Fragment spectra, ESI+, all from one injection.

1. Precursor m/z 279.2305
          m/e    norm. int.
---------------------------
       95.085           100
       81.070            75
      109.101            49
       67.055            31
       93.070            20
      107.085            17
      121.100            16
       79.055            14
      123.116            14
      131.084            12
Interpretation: Likely the lipid FA 18:3 (C18H30O2, [M+H]+). RT 7.6 min.
Peaks:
m/z 131.084 C10H11+
m/z 123.116 C9H15+
m/z 121.100 C9H13+
m/z 109.101 C8H13+
m/z 107.085 C8H11+
m/z 95.085 C7H11+
m/z 93.070 C7H9+
m/z 81.070 C6H9+
m/z 67.055 C5H7+

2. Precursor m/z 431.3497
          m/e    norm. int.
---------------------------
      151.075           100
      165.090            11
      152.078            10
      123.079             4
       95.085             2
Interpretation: Ion C28H47O3+, likely [M+H]+ of C28H46O3; structure open. Class: Prenol lipids. RT 7.7 min.
Peaks:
m/z 165.090 C10H13O2+
m/z 151.075 C9H11O2+
m/z 123.079 C8H11O+
Candidates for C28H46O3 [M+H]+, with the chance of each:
8% Cc1c(O)cc2c(c1C)OC(C)(C(=O)CCC(C)CCCC(C)CCCC(C)C)CC2 (in silico)
4% Cc1c(O)cc2c(c1C)OC(C)(CCCC(C)CCCC(C)CCCC(C)C)CC2=O
88% none of these

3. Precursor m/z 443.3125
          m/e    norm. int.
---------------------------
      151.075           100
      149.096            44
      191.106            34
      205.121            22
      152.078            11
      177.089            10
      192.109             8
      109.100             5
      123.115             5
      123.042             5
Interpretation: Tentatively CC(=CCCC1(C)CCc2c(C)c(O)cc(C)c2O1)CCC=C(C)CCCC(C)C(=O)O or a related isomer (C28H42O4, [M+H]+). RT 7.8 min.
Peaks:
m/z 205.121 C13H17O2+
m/z 191.106 C12H15O2+
m/z 177.089 C11H13O2+
m/z 151.075 C9H11O2+
m/z 149.096 C10H13O+
m/z 109.100 C8H13+
Candidates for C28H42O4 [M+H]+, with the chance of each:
8% CC(=CCCC1(C)CCc2c(C)c(O)cc(C)c2O1)CCC=C(C)CCCC(C)C(=O)O
8% COc1cc(C)c2c(c1)CCC(C)(CCC=C(C)CCC=C(C)CCCC(C)C(=O)O)O2
7% CC(=CCCC1(C)CCc2cc(O)c(C)c(C)c2O1)CCC=C(C)CCCC(C)C(=O)O (in silico)
4% COC(=O)C(C)CCCC(C)=CCCC(C)=CCCC1(C)CCc2cc(O)cc(C)c2O1
73% none of these

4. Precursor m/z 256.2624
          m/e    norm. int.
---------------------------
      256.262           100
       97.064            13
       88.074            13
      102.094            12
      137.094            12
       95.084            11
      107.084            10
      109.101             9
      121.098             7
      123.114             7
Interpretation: Ion formula C16H34NO+; adduct and structure open. This scan alone may not settle the call. RT 7.9 min.

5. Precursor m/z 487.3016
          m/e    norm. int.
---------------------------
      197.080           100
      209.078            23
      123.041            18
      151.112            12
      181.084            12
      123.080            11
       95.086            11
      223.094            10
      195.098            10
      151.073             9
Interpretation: Ion formula probably C29H43O6+. This scan alone may not settle the call. RT 7.9 min.
Peaks:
m/z 197.080 C10H13O4+
m/z 151.112 C10H15O+
m/z 123.080 C8H11O+
m/z 95.086 C7H11+

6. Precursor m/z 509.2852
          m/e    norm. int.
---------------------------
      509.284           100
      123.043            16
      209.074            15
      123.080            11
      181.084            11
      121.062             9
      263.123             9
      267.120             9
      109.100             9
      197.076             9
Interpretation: Ion formula probably C29H42NaO6+. Another ion of the same compound would help confirm this. RT 7.9 min.
Peaks:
m/z 509.284 precursor
m/z 267.120 C12H20NaO5+
m/z 263.123 C13H20NaO4+
m/z 123.080 C8H11O+
m/z 123.043 C7H7O2+
m/z 121.062 C6H10NaO+
m/z 109.100 C8H13+

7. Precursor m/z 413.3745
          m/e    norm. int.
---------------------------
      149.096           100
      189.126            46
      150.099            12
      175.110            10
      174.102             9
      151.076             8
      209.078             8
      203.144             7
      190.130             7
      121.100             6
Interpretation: [M+H-H2O]+ of C29H50O2; probably alpha-Tocopherol, Cc1c(C)c2c(c(C)c1O)CCC(C)(CCCC(C)CCCC(C)CCCC(C)C)O2 or a near isomer. This scan alone may not settle the call. RT 8.0 min.
Peaks:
m/z 203.144 C14H19O+
m/z 189.126 C13H17O+
m/z 149.096 C10H13O+
m/z 121.100 C9H13+
Candidates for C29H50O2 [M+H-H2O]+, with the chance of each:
84% alpha-Tocopherol, Cc1c(C)c2c(c(C)c1O)CCC(C)(CCCC(C)CCCC(C)CCCC(C)C)O2
16% none of these

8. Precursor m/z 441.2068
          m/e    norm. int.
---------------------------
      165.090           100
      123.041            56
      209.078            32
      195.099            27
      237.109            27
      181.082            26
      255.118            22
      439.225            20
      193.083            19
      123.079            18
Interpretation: Not annotated. RT 8.0 min.

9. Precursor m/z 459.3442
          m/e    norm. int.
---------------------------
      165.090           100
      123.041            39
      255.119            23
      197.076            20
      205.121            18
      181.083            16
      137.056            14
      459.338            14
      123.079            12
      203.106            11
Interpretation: Ion formula probably C29H47O4+. RT 8.0 min.

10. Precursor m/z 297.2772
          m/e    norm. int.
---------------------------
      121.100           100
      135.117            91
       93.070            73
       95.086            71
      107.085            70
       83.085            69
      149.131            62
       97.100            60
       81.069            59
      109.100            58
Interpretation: Ion C19H37O2+, likely [M+H]+ of C19H36O2; structure open. RT 8.1 min.
Peaks:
m/z 149.131 C11H17+
m/z 135.117 C10H15+
m/z 121.100 C9H13+
m/z 109.100 C8H13+
m/z 107.085 C8H11+
m/z 97.100 C7H13+
m/z 95.086 C7H11+
m/z 93.070 C7H9+
m/z 83.085 C6H11+
m/z 81.069 C6H9+

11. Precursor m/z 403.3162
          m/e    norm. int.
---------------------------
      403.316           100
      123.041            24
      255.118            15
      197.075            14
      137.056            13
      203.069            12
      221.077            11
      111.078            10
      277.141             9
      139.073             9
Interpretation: Not annotated. RT 8.1 min.

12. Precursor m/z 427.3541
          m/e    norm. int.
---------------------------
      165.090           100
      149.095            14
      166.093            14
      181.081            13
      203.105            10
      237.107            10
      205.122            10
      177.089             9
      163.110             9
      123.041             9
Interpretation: Ion formula probably C29H47O2+. Class: Prenol lipids. RT 8.2 min.
Peaks:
m/z 205.122 C13H17O2+
m/z 203.105 C13H15O2+
m/z 165.090 C10H13O2+
m/z 163.110 C11H15O+
Candidates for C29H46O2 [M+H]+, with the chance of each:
14% CC(C)=CCCC(C)=CCCC(C)CCCC1(C)CCc2c(C)c(O)c(C)c(C)c2O1
3% Cc1c(C)c2c(c(C)c1O)CCC(C)(CCCC(C)CC=CC(C)C=CCC(C)C)O2
83% none of these

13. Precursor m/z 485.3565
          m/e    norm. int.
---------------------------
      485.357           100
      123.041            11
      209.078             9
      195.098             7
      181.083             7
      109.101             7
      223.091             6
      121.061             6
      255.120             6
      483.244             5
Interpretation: Ion formula probably C29H50NaO4+. Another ion of the same compound would help confirm this. RT 8.2 min.
Peaks:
m/z 485.357 precursor
m/z 209.078 C9H14NaO4+
m/z 195.098 C9H16NaO3+
m/z 181.083 C8H14NaO3+
m/z 123.041 C5H8NaO2+
m/z 121.061 C6H10NaO+
m/z 109.101 C8H13+

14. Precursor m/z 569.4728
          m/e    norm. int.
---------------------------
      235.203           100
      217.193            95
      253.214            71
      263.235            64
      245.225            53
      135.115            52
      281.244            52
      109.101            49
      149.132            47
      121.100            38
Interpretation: By mass alone: 149.132 C11H17+, 121.100 C9H13+, 109.101 C8H13+. RT 8.3 min.

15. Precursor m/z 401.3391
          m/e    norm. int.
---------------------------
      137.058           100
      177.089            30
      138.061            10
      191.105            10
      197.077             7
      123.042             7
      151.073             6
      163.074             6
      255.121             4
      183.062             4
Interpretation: Ion formula probably C27H45O2+. This scan alone may not settle the call. RT 8.3 min.
Peaks:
m/z 137.058 C8H9O2+

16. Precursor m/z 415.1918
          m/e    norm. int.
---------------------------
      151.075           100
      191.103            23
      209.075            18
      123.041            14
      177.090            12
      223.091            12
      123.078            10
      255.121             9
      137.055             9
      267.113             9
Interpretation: Not annotated. RT 8.6 min.

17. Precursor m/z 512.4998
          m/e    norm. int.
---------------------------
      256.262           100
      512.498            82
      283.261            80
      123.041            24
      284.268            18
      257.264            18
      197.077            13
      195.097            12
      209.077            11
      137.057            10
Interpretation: Formula candidates: C32H66NO3+ (score 0.15, explains 32%). RT 9.1 min.

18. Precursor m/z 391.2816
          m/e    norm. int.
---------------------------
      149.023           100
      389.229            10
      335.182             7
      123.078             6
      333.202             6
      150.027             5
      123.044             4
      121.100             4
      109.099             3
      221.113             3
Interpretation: Ion C24H39O4+, likely [M+H]+ of C24H38O4; structure open. Class: Benzene and substituted derivatives. This scan alone may not settle the call. RT 9.2 min.
Peaks:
m/z 149.023 C8H5O3+
m/z 123.044 C7H7O2+

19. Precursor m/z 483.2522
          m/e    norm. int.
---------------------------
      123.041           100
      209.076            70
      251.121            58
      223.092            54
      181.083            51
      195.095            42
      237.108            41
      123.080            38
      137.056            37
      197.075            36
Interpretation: Ion formula probably C23H40NaO9+. This scan alone may not settle the call. RT 9.3 min.
Peaks:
m/z 237.108 C11H18NaO4+
m/z 223.092 C10H16NaO4+
m/z 181.083 C8H14NaO3+
m/z 123.080 C8H11O+
m/z 123.041 C5H8NaO2+

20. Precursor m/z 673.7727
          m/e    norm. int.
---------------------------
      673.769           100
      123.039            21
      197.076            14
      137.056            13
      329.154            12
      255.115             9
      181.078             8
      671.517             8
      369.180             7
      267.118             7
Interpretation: Unknown. RT 9.4 min.

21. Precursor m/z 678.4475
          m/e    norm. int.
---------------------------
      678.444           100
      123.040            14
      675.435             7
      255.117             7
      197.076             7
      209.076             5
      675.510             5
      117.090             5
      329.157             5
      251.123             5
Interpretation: No annotation. RT 9.6 min.

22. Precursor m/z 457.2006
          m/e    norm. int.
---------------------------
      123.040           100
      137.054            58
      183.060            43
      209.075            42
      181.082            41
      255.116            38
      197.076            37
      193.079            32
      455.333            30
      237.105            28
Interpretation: Ion formula probably C20H34NaO10+. This scan alone may not settle the call. Some main peaks are unassigned, so the spectrum may be mixed. RT 9.7 min.

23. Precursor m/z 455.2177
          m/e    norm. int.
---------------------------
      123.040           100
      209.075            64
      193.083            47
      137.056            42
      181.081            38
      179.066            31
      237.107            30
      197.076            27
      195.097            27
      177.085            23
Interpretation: Unassigned. RT 9.8 min.

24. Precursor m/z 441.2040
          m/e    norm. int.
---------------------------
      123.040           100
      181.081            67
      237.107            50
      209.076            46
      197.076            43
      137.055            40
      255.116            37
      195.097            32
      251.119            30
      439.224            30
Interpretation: Not annotated. RT 10.3 min.

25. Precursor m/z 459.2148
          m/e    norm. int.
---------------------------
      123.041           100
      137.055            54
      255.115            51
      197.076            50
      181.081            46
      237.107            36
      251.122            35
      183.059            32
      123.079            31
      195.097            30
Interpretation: Formula candidates: C21H35N2O7S+ (score 0.13, explains 83%). RT 10.5 min.

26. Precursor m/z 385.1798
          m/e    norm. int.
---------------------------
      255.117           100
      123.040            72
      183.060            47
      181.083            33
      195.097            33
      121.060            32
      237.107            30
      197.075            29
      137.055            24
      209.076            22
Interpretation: Unassigned. RT 10.6 min.

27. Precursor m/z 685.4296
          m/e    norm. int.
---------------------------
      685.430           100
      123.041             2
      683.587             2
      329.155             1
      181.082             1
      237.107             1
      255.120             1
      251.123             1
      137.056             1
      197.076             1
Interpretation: Ion formula probably C42H63NaO4P+. Another ion of the same compound would help confirm this. RT 11.0 min.

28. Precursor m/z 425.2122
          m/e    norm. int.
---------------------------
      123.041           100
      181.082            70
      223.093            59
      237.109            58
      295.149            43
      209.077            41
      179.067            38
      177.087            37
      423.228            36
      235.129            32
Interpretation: Ion C20H34NaO8+, likely [M+Na]+ of C20H34O8; structure open. This scan alone may not settle the call. RT 11.3 min.
Peaks:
m/z 295.149 C14H24NaO5+
m/z 237.109 C11H18NaO4+
m/z 235.129 C12H20NaO3+
m/z 223.093 C10H16NaO4+
m/z 209.077 C9H14NaO4+
m/z 179.067 C8H12NaO3+
m/z 177.087 C9H14NaO2+
m/z 123.041 C5H8NaO2+

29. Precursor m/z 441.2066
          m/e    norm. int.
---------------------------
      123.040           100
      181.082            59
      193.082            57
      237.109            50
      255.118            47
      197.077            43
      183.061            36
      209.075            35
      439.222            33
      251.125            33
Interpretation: Ion C20H34NaO9+, likely [M+Na]+ of C20H34O9; structure open. This scan alone may not settle the call. RT 11.3 min.
Peaks:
m/z 255.118 C11H20NaO5+
m/z 251.125 C12H20NaO4+
m/z 237.109 C11H18NaO4+
m/z 197.077 C8H14NaO4+
m/z 193.082 C9H14NaO3+
m/z 123.040 C5H8NaO2+

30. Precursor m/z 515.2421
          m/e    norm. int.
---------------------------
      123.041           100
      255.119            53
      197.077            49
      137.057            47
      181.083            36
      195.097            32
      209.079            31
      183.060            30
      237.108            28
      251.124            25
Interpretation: Ion formula probably C21H35N6O9+. This spectrum alone may not be enough to confirm it. RT 11.4 min.
Peaks:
m/z 183.060 C4H11N2O6+
m/z 181.083 C6H9N6O+

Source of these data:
Organism or sample type: Mus musculus
MS platform: maXis
Preparation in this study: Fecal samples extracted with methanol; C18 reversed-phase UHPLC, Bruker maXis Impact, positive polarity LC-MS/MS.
Extract: methanol
Method: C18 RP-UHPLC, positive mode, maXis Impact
Material: feces
Data set: SEED Mouse Fecal
